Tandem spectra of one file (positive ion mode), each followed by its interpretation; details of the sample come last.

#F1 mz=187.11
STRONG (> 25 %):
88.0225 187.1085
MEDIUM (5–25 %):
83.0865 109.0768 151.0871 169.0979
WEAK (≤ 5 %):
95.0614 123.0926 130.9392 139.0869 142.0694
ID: By mass alone: 123.0926 C7H11N2+, 109.0768 C6H9N2+, 95.0614 C5H7N2+, 83.0865 C6H11+. Elutes at 8.2 min.

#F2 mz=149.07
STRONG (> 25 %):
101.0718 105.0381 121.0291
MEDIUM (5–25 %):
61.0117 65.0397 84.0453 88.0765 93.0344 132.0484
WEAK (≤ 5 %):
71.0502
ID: By mass alone: 101.0718 C4H9N2O+, 93.0344 C6H5O+, 88.0765 C4H10NO+, 84.0453 C4H6NO+, 65.0397 C5H5+. Elutes at 8.3 min.

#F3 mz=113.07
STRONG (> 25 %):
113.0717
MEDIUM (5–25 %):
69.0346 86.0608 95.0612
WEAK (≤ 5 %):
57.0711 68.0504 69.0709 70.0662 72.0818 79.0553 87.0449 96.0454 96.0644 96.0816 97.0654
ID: By mass alone: 96.0454 C5H6NO+, 95.0612 C5H7N2+, 86.0608 C4H8NO+, 70.0662 C4H8N+, 68.0504 C4H6N+. Elutes at 8.3 min.

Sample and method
Species: Mycobacterium_sp
MS platform: Q Exactive
Preparation in this study: Spent medium analysed by LC-MS/MS on a Q Exactive in positive mode.
Treatment: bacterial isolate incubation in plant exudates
Material: spent medium
Strain: URHB0044
Method: Q Exactive, positive mode, LC-MS/MS
Study: Avena isolates exudates uptake
